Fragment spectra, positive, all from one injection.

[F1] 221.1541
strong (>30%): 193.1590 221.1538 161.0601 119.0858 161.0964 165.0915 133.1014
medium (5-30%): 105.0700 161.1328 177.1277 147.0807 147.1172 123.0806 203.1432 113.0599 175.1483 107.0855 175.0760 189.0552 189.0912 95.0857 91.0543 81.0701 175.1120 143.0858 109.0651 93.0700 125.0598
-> Small ions: 161.1328 C12H17+, 147.1172 C11H15+, 133.1014 C10H13+, 125.0598 C7H9O2+, 123.0806 C8H11O+, 119.0858 C9H11+, 113.0599 C6H9O2+, 109.0651 C7H9O+, 107.0855 C8H11+, 105.0700 C8H9+, 95.0857 C7H11+, 93.0700 C7H9+, 91.0543 C7H7+, 81.0701 C6H9+. Retention 8.0 min.

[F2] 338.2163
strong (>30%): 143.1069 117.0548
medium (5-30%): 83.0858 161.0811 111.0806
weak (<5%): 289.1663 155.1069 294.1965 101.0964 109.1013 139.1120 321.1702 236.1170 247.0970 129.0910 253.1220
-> Small ions: 161.0811 C7H13O4+, 143.1069 C8H15O2+, 117.0548 C5H9O3+, 111.0806 C7H11O+, 83.0858 C6H11+. Retention 7.9 min.

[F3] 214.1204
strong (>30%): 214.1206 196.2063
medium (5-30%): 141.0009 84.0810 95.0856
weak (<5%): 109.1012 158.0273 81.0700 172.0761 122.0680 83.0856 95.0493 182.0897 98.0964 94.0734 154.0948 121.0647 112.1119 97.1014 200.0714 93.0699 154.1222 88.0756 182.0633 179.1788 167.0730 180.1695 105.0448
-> Small ions: 109.1012 C8H13+, 95.0856 C7H11+, 84.0810 C5H10N+, 83.0856 C6H11+, 81.0700 C6H9+. Retention 7.8 min.

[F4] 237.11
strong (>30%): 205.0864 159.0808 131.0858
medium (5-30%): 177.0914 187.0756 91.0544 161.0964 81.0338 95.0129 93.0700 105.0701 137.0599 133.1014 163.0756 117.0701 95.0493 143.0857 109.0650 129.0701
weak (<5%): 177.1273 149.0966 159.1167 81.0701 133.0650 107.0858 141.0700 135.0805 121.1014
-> Small ions: 109.0650 C7H9O+, 95.0493 C6H7O+, 93.0700 C7H9+, 81.0338 C5H5O+. Retention 8.0 min.

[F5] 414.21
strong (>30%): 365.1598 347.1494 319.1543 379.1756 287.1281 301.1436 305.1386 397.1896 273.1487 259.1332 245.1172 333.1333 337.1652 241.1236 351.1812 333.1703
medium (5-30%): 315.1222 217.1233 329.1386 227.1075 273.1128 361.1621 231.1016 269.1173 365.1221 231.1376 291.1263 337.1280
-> Unassigned. Retention 7.7 min.

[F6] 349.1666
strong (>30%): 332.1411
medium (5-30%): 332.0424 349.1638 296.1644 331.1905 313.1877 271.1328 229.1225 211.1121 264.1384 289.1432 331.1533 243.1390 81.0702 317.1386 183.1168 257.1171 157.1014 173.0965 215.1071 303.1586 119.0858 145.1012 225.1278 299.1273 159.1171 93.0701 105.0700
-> Small ions: 159.1171 C12H15+, 157.1014 C12H13+, 145.1012 C11H13+, 119.0858 C9H11+, 105.0700 C8H9+, 93.0701 C7H9+, 81.0702 C6H9+. Retention 7.7 min.

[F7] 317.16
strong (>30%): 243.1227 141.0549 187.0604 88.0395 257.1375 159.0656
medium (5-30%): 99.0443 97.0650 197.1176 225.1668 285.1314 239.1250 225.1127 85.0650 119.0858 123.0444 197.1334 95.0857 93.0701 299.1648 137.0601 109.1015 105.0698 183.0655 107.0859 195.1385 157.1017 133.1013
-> Small ions: 159.0656 C7H11O4+, 141.0549 C7H9O3+, 133.1013 C10H13+, 123.0444 C7H7O2+, 119.0858 C9H11+, 109.1015 C8H13+, 107.0859 C8H11+, 105.0698 C8H9+, 99.0443 C5H7O2+, 97.0650 C6H9O+, 95.0857 C7H11+, 93.0701 C7H9+, 88.0395 C3H6NO2+, 85.0650 C5H9O+. Retention 7.7 min.

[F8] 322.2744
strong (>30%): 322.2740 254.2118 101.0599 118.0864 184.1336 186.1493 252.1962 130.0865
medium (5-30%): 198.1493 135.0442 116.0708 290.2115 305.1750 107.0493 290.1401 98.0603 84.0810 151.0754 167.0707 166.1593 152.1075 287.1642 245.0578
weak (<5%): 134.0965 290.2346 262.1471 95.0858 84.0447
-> Small ions: 166.1593 C11H20N+, 152.1075 C9H14NO+, 134.0965 C9H12N+, 130.0865 C6H12NO2+, 118.0864 C5H12NO2+, 116.0708 C5H10NO2+, 107.0493 C7H7O+, 101.0599 C5H9O2+, 98.0603 C5H8NO+, 84.0810 C5H10N+. Retention 8.0 min.

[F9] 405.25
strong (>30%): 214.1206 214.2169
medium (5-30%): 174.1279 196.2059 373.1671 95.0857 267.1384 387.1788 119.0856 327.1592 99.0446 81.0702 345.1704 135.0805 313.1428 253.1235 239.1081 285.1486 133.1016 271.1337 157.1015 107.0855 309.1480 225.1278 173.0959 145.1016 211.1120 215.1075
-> Small ions: 174.1279 C12H16N+, 157.1015 C12H13+, 145.1016 C11H13+, 135.0805 C9H11O+, 133.1016 C10H13+, 119.0856 C9H11+, 107.0855 C8H11+, 99.0446 C5H7O2+, 95.0857 C7H11+, 81.0702 C6H9+. Retention 7.8 min.

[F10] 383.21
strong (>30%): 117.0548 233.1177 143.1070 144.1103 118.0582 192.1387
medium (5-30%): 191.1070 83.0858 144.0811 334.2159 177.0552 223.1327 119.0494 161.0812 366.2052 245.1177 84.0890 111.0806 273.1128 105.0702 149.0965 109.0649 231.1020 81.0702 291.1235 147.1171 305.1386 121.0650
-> Small ions: 161.0812 C7H13O4+, 149.0965 C10H13O+, 147.1171 C11H15+, 144.0811 C10H10N+, 143.1070 C8H15O2+, 121.0650 C8H9O+, 117.0548 C5H9O3+, 111.0806 C7H11O+, 109.0649 C7H9O+, 105.0702 C8H9+, 83.0858 C6H11+, 81.0702 C6H9+. Retention 8.0 min.

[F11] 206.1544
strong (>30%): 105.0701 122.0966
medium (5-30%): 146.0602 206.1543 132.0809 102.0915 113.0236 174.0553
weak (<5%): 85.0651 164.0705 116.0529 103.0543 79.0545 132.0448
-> Small ions: 132.0809 C9H10N+, 122.0966 C8H12N+, 105.0701 C8H9+, 102.0915 C5H12NO+. Retention 7.7 min.

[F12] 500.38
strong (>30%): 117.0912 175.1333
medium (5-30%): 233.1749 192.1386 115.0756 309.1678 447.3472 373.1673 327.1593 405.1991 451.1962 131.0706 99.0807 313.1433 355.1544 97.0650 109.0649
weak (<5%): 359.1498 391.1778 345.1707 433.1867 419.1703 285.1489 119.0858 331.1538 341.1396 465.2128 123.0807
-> Small ions: 131.0706 C6H11O3+, 117.0912 C6H13O2+, 115.0756 C6H11O2+, 109.0649 C7H9O+, 99.0807 C6H11O+, 97.0650 C6H9O+. Retention 7.8 min.

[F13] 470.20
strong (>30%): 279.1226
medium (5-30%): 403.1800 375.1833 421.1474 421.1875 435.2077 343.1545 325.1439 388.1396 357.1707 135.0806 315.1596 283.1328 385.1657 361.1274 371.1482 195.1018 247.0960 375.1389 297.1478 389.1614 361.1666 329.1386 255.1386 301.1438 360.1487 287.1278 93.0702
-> Small ions: 135.0806 C9H11O+, 93.0702 C7H9+. Retention 7.9 min.

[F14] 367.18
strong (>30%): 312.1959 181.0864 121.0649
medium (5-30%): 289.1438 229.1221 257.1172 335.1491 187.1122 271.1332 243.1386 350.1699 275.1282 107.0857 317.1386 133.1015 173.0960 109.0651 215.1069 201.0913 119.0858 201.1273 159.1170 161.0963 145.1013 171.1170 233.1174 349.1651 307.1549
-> Small ions: 171.1170 C13H15+, 159.1170 C12H15+, 145.1013 C11H13+, 133.1015 C10H13+, 121.0649 C8H9O+, 119.0858 C9H11+, 109.0651 C7H9O+, 107.0857 C8H11+. Retention 7.7 min.

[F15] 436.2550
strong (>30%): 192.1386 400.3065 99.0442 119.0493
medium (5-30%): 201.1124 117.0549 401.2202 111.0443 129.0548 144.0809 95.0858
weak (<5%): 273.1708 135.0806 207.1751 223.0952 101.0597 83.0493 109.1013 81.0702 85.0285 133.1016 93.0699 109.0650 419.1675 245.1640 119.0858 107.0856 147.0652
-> Small ions: 144.0809 C10H10N+, 129.0548 C6H9O3+, 117.0549 C5H9O3+, 111.0443 C6H7O2+, 99.0442 C5H7O2+, 95.0858 C7H11+. Retention 7.8 min.

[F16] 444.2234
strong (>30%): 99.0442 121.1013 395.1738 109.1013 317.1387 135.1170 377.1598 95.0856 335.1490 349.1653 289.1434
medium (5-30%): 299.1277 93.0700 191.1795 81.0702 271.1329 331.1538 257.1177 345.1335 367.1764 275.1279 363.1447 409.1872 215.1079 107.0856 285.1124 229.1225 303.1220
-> Small ions: 135.1170 C10H15+, 121.1013 C9H13+, 109.1013 C8H13+, 107.0856 C8H11+, 99.0442 C5H7O2+, 95.0856 C7H11+, 93.0700 C7H9+, 81.0702 C6H9+. Retention 7.9 min.

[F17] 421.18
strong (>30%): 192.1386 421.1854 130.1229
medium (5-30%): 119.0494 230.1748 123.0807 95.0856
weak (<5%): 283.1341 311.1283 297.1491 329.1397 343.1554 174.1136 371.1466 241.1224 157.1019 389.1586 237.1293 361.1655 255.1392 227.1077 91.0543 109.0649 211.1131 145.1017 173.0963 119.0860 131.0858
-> Small ions: 130.1229 C7H16NO+, 123.0807 C8H11O+, 95.0856 C7H11+. Retention 7.8 min.

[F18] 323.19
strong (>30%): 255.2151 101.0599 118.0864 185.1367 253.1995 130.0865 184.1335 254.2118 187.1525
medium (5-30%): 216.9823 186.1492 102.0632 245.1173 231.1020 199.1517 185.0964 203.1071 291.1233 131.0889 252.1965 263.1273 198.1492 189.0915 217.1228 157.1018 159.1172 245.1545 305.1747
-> Small ions: 159.1172 C12H15+, 157.1018 C12H13+, 118.0864 C5H12NO2+, 101.0599 C5H9O2+. Retention 8.0 min.

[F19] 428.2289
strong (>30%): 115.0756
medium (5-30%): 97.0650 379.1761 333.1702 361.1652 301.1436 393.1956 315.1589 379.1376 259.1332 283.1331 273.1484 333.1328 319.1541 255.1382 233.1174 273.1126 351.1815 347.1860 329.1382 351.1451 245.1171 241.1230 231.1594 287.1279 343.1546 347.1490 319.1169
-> Small ions: 115.0756 C6H11O2+, 97.0650 C6H9O+. Retention 8.0 min.

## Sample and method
Source given for the study: environmental samples
Acquired on: Q Exactive
Preparation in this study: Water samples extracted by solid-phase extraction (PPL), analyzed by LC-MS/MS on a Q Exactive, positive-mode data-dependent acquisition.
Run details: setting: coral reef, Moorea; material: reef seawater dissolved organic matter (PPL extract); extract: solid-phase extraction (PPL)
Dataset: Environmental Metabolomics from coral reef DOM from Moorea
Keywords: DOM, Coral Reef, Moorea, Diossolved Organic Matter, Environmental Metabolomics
